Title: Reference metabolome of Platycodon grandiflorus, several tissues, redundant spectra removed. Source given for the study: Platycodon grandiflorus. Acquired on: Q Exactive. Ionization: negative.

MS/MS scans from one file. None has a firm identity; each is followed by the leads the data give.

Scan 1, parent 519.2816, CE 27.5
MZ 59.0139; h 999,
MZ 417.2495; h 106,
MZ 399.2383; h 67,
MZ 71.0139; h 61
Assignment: Ion formula probably C25H43O11-. Confidence 0.84.

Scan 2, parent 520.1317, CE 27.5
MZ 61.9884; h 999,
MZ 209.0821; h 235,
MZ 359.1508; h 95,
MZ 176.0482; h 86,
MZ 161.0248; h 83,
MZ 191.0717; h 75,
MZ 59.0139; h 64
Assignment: Low-mass fragments fit 59.0139 C2H3O2-. Tentative formulas, best first: C21H30NO10S2- 0.09.

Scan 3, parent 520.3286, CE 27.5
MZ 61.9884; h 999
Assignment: Ion formula probably C29H46NO7-. Confidence 0.74.

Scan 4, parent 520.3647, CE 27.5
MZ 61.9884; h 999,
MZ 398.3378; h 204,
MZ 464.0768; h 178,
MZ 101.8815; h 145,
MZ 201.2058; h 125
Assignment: Ion formula probably C30H50NO6-. Confidence 0.83.

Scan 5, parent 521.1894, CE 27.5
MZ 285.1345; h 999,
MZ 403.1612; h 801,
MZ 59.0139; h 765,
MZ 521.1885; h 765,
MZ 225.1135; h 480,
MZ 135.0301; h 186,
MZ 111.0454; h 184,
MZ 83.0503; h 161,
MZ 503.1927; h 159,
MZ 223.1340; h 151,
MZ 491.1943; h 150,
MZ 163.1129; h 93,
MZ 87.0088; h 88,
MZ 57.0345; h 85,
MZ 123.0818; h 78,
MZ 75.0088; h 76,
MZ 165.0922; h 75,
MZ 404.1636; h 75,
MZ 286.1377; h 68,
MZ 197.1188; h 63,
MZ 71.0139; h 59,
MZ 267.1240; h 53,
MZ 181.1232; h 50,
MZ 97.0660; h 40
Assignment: Low-mass fragments fit 111.0454 C6H7O2-, 83.0503 C5H7O-, 59.0139 C2H3O2-. Tentative formulas, best first: C22H33O14- 0.33; C23H29N4O10- 0.18.

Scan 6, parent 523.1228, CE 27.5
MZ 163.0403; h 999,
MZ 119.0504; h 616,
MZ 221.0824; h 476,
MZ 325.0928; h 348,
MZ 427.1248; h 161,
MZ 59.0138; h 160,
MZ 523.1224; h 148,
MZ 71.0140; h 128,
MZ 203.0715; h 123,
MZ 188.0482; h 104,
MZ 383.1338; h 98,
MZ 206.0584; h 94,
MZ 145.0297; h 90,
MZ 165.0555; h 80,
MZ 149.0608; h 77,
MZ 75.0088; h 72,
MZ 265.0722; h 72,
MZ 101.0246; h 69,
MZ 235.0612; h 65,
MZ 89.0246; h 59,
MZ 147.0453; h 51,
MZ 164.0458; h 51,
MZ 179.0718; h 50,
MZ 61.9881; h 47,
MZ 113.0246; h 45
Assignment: Ion formula probably C21H28ClO13-. Confidence 0.72.

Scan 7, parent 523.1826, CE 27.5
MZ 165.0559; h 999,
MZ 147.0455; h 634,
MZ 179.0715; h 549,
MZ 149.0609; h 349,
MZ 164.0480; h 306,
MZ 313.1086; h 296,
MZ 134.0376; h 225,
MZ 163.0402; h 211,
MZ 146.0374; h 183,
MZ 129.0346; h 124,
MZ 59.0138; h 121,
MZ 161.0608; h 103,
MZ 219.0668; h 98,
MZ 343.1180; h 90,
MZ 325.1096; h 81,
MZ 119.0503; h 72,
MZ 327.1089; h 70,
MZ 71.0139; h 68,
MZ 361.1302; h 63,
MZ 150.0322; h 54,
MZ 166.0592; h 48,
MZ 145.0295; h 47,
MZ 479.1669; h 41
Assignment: Fragments: 179.0715 C10H11O3-, 165.0559 C9H9O3-, 149.0609 C9H9O2-, 147.0455 C9H7O2-. [M-H]- of C25H32O12; a weak lead is COc1cc(C(O)C(CO)Oc2ccc(C=CCO)cc2OC2OC(CO)C(O)C(O)C2O)ccc1O or something close to it. Class: Lignan glycosides. Confidence 0.51.

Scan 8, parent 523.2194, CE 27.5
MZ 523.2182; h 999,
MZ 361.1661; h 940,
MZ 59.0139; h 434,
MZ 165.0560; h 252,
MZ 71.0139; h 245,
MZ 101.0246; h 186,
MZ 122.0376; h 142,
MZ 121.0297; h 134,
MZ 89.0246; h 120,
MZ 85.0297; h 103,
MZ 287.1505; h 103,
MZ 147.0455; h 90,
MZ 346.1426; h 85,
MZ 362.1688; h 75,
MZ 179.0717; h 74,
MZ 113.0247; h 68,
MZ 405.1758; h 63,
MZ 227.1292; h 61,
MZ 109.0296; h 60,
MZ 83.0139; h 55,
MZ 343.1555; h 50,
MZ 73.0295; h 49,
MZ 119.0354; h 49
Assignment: Mass differences fit C6H10O5 to 361.1661. [M-H]- of C26H36O11; a weak lead is Secoisolariciresinol monoglucoside, COc1cc(CC(CO)C(COC2OC(CO)C(O)C(O)C2O)Cc2ccc(O)c(OC)c2)ccc1O or something close to it. Class: Lignan glycosides. Confidence 0.56.
Structure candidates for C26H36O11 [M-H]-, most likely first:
- Secoisolariciresinol monoglucoside, COc1cc(CC(CO)C(COC2OC(CO)C(O)C(O)C2O)Cc2ccc(O)c(OC)c2)ccc1O, p=56%
- other, p=44%

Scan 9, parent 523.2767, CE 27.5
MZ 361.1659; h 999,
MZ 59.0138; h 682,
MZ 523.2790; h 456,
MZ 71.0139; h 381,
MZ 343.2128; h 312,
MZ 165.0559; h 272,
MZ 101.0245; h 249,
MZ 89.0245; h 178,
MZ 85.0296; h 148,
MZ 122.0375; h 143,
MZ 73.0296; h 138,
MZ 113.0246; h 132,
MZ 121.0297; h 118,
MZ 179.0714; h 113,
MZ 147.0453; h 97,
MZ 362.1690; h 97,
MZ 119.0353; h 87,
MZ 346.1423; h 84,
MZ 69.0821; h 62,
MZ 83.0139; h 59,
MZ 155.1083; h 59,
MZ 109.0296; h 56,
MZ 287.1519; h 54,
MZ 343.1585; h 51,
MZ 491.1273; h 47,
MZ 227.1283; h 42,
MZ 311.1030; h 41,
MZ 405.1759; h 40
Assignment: Mass differences fit C6H12O6 to 343.2128. Fragments: 343.2128 C18H31O6-, 71.0139 C3H3O2-, 59.0138 C2H3O2-. Ion formula probably C24H43O12-. Confidence 0.57.

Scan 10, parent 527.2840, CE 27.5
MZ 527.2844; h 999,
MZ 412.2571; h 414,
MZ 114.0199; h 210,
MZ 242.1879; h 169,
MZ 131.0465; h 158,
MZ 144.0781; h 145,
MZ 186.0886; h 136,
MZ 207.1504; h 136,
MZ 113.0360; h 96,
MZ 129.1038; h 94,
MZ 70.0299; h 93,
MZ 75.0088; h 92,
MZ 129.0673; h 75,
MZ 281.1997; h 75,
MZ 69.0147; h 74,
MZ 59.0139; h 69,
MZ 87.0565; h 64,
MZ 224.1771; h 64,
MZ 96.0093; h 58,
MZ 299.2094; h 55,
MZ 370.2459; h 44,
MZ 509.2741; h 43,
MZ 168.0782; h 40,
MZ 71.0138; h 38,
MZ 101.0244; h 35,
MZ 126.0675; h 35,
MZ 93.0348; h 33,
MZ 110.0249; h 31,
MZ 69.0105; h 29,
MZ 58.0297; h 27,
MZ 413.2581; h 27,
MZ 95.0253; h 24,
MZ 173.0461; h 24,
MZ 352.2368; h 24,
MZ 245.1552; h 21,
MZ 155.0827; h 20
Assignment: Mass differences fit H2O to 509.2741. Low-mass fragments fit 144.0781 C5H10N3O2-, 114.0199 C4H4NO3-, 113.0360 C4H5N2O2-. Tentative formulas, best first: C23H39N6O8- 0.67. Top candidate: [M-H]- of C23H40N6O8.

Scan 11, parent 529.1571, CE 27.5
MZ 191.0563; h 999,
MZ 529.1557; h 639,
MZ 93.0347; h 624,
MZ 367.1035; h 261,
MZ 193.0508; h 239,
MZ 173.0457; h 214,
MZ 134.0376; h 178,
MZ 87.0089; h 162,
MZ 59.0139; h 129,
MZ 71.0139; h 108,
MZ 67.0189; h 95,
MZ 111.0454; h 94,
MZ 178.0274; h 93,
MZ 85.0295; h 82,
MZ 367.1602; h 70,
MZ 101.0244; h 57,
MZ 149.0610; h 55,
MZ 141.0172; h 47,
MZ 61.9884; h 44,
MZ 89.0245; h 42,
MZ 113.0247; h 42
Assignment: [M-H]- of C23H30O14; a weak lead is COc1cc(C=CC(=O)OC2CC(O)(C(=O)O)CC(O)C2O)ccc1OC1OC(CO)C(O)C(O)C1O or something close to it. Confidence 0.52.
Structure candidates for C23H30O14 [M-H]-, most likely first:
- COc1cc(C=CC(=O)OC2CC(O)(C(=O)O)CC(O)C2O)ccc1OC1OC(CO)C(O)C(O)C1O, p=19%
- other, p=81%

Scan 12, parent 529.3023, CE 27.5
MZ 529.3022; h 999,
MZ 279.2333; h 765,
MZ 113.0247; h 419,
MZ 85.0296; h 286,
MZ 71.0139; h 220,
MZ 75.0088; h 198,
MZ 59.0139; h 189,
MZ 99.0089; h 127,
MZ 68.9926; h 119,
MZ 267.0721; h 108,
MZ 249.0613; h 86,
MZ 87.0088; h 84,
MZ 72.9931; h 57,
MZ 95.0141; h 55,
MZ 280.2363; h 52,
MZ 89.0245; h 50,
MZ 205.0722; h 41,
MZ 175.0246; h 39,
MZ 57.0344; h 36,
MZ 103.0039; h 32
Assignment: Fragment formulas: 279.2333 C18H31O2-, 113.0247 C5H5O3-, 85.0296 C4H5O2-, 75.0088 C2H3O3-, 71.0139 C3H3O2-, 59.0139 C2H3O2-. [M-H]- of C27H46O10; a weak lead is CCCCCC=CCC=CCCCCCCCC(=O)OCC(O)COC1OC(C(=O)O)C(O)C(O)C1O or something close to it. Confidence 0.51.
Structure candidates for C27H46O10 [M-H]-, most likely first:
- CCCCCC=CCC=CCCCCCCCC(=O)OCC(O)COC1OC(C(=O)O)C(O)C(O)C1O, p=37%
- other, p=63%

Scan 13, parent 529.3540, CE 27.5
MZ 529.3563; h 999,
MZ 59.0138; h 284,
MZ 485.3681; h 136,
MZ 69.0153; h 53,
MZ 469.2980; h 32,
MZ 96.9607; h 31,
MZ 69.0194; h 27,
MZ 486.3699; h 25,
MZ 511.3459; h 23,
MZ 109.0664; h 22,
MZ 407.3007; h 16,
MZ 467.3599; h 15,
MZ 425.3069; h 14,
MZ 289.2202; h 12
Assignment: Likely formula C32H50O6 ([M-H]-, ion C32H49O6-). Confidence 0.78.
Structure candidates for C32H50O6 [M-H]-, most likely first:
- CC(=O)OCC1(C(=O)O)CCC2(C)C(CCC3C4(C)CCCC(C)(C)C4CCC32C)C1=C(C(=O)O)C(C)C, p=10%
- CC(=O)OCC1(C2CCC3(C(=O)O)CCC4(C)C(CCC5C6(C)CCC(O)C(C)(C)C6CCC54C)C23)CO1, p=8%
- CC(=O)OCC(C)C1CCC2(C(=O)O)CCC3(C)C(CCC4C5(C)CCC(=O)C(C)(C)C5CC(O)C43C)C12, p=6%
- CC(=O)OC1CCC2(C)C(CCC3(C)C2CCC2C(=C(C(=O)O)C(C)C)C(C)(C(=O)O)CCC23C)C1(C)C, p=3%
- other, p=73%

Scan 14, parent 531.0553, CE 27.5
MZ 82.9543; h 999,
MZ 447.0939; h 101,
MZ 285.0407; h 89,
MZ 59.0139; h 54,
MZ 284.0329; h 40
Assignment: Low-mass fragments fit 59.0139 C2H3O2-. Tentative formulas, best first: C21H20ClO14- 0.10.

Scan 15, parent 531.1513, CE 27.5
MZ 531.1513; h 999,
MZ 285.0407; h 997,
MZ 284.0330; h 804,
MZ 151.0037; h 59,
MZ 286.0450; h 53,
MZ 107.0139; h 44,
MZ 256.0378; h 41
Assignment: [M-H]- of C26H28O12; a weak lead is Luteolin 7-[6''-(2-methylbutyryl)glucoside], CCC(C)C(=O)OCC1OC(Oc2cc(O)c3c(=O)cc(-c4ccc(O)c(O)c4)oc3c2)C(O)C(O)C1O or something close to it. Confidence 0.50.

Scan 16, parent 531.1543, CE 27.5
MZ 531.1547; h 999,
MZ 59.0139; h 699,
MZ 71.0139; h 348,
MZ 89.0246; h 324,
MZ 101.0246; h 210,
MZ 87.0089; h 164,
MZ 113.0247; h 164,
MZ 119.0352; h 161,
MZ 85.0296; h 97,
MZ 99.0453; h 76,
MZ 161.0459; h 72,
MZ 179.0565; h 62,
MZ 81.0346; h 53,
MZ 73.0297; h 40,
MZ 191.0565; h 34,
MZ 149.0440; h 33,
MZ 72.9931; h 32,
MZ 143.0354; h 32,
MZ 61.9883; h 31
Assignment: Low-mass fragments fit 89.0246 C3H5O3-, 71.0139 C3H3O2-, 59.0139 C2H3O2-. Tentative formulas, best first: C26H28ClN2O8- 0.13.
